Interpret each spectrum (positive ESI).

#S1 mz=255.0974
    255.0975 ... 100 "C11H15N2O5+ precursor"
    110.0715 ... 23
    70.0658 ... 18 "C4H8N+"
    191.0815 ... 9 "C10H11N2O2+ (CH2O2 + H2O lost)"
    156.0772 ... 8
    209.0926 ... 8 "C10H13N2O3+ (CH2O2 lost)"
    199.0760 ... 7
    211.1080 ... 7 "C10H15N2O3+ (CO2 lost)"
    98.0606 ... 7 "C5H8NO+"
    84.0813 ... 6 "C5H10N+"
    237.1248 ... 6
    72.0814 ... 6 "C4H10N+"
    116.0710 ... 6 "C5H10NO2+"
    84.0452 ... 5 "C4H6NO+"
    213.9238 ... 5
    195.1137 ... 5
    123.0559 ... 5 "C6H7N2O+"
    210.0792 ... 5
    151.0863 ... 5 "C8H11N2O+"
    94.0657 ... 5 "C6H8N+"
    114.0555 ... 5 "C5H8NO2+"
    237.0864 ... 5 "C11H13N2O4+ (H2O lost)"
    122.0601 ... 4 "C7H8NO+"
    110.0605 ... 4 "C6H8NO+"
    137.0710 ... 4 "C7H9N2O+"
    223.1084 ... 4
    86.0603 ... 4 "C4H8NO+"
    145.0763 ... 4 "C9H9N2+"
Assignment: The ion is C11H15N2O5+. tR 6.4 min.

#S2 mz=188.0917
    128.0707 ... 100 "C6H10NO2+ (C2H4O2 lost)"
    71.0498 ... 30 "C4H7O+"
    188.0918 ... 15 "C8H14NO4+ precursor"
    90.0555 ... 14 "C3H8NO2+ (C5H6O2 lost)"
    100.0761 ... 12 "C5H10NO+ (C3H4O3 lost)"
    170.0811 ... 8 "C8H12NO3+ (H2O lost)"
    72.0451 ... 7 "C3H6NO+"
    70.0658 ... 6 "C4H8N+"
    142.0863 ... 6 "C7H12NO2+ (CH2O2 lost)"
    160.0968 ... 5 "C7H14NO3+ (CO lost)"
    124.0758 ... 4
Assignment: C8H14NO4+; most likely C8H13NO4 as [M+H]+. No structure assigned. tR 6.6 min.

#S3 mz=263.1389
    70.0658 ... 100 "C4H8N+"
    86.0970 ... 41 "C5H12N+"
    263.1404 ... 38 "C14H19N2O3+ precursor"
    172.9836 ... 28
    202.9941 ... 24
    171.9759 ... 20
    98.0606 ... 12 "C5H8NO+"
    114.0556 ... 12 "C5H8NO2+"
    72.0817 ... 11 "C4H10N+"
    120.0815 ... 10 "C8H10N+"
    149.0128 ... 9
    110.0719 ... 8
    232.0782 ... 7
    84.0816 ... 7 "C5H10N+"
    116.0718 ... 6
    246.0433 ... 5
    144.0651 ... 5 "C6H10NO3+"
    245.0907 ... 5
    95.0862 ... 5 "C7H11+"
    219.0804 ... 4
    167.0232 ... 4
    157.0765 ... 4
    217.0982 ... 4
    136.0770 ... 4
    245.0548 ... 4
    84.0455 ... 3
    175.0875 ... 3
    74.0609 ... 3
Assignment: C14H19N2O3+; most likely C14H18N2O3 as [M+H]+. No structure assigned. Class: Carboxylic acids and derivatives. tR 6.6 min.

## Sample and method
Organism or sample type: Streptomyces clavuligerus
Mass spectrometer: Q Exactive
Extract: methanol
Genotype: nocE overexpression
Study: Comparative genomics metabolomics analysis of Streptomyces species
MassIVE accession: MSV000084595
